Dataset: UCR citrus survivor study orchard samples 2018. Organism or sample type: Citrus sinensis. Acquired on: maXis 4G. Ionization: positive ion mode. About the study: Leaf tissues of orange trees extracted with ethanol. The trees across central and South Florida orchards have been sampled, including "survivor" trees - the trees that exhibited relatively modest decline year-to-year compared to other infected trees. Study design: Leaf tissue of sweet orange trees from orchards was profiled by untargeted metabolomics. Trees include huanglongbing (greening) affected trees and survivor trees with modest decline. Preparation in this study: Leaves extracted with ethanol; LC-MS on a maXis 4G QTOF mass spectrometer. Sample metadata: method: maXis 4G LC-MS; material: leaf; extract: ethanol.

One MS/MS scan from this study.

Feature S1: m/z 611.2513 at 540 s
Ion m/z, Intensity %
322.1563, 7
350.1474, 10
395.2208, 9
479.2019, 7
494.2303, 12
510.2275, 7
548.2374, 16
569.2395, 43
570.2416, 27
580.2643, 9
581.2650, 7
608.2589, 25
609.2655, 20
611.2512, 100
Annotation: Neutral losses: C2H2O to 569.2395.
